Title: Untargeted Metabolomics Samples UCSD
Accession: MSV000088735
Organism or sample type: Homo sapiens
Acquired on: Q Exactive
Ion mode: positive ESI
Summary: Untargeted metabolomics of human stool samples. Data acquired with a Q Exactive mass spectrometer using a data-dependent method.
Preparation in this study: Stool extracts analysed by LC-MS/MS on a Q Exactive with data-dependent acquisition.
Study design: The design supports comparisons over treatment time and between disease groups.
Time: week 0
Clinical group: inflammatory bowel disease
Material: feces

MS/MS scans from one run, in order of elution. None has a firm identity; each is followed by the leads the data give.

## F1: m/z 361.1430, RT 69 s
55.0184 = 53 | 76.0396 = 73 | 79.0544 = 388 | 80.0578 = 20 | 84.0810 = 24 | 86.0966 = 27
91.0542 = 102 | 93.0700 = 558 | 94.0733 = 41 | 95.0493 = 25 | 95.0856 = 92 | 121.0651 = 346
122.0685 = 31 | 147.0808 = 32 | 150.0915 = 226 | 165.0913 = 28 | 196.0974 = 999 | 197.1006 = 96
Low-mass fragments fit 150.0915 C9H12NO+, 121.0651 C8H9O+, 95.0856 C7H11+, 93.0700 C7H9+, 91.0542 C7H7+, 79.0544 C6H7+, 76.0396 C2H6NO2+, 55.0184 C3H3O+. Tentative formulas, best first: C15H25N2O6S+ 0.41; C18H22ClN4O2+ 0.27. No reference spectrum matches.

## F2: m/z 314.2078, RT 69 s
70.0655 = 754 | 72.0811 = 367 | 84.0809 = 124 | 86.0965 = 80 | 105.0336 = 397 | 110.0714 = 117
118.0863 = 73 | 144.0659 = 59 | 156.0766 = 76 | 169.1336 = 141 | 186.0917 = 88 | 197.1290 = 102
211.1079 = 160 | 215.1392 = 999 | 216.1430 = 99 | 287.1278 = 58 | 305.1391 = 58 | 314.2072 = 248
Tentatively Val-Pro-Val, CC(C)C(N)C(=O)N1CCCC1C(=O)NC(C(=O)O)C(C)C or a related isomer (C15H27N3O4, [M+H]+).
Chance of each structure for C15H27N3O4 [M+H]+: Val-Pro-Val, CC(C)C(N)C(=O)N1CCCC1C(=O)NC(C(=O)O)C(C)C: 0.52 | not listed: 0.48
Fragment ions: 70.0655 C4H8N+ | 72.0811 C4H10N+ | 84.0809 C5H10N+ | 86.0965 C5H12N+ | 105.0336 C7H5O+ | 110.0714 C5H8N3+ | 118.0863 C5H12NO2+ | 144.0659 C6H10NO3+ | 156.0766 C6H10N3O2+ | 169.1336 C9H17N2O+ | 186.0917 C12H12NO+ | 197.1290 C10H17N2O2+ | 211.1079 C10H15N2O3+ | 215.1392 C10H19N2O3+ loss of C5H9NO | 314.2072 C15H28N3O4+ precursor

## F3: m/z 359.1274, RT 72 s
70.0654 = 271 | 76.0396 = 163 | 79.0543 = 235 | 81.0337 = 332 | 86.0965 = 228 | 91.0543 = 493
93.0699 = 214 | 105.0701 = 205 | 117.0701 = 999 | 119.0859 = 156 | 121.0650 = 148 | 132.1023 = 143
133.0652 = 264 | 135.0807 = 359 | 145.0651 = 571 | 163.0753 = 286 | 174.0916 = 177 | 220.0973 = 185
Tentative formulas, best first: C15H23N2O6S+ 0.56; C18H20ClN4O2+ 0.13. Top candidate: [M+H]+ of C15H22N2O6S. Under C15H23N2O6S+: assigned ions: 220.0973 C12H14NO3+, 174.0916 C11H12NO+, 163.0753 C10H11O2+, 145.0651 C10H9O+, 135.0807 C9H11O+, 133.0652 C9H9O+, 132.1023 C6H14NO2+, 121.0650 C8H9O+, 119.0859 C9H11+, 117.0701 C9H9+, 105.0701 C8H9+, 93.0699 C7H9+, 91.0543 C7H7+, 86.0965 C5H12N+, 81.0337 C5H5O+, 79.0543 C6H7+, 76.0396 C2H6NO2+, 70.0654 C4H8N+. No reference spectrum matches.
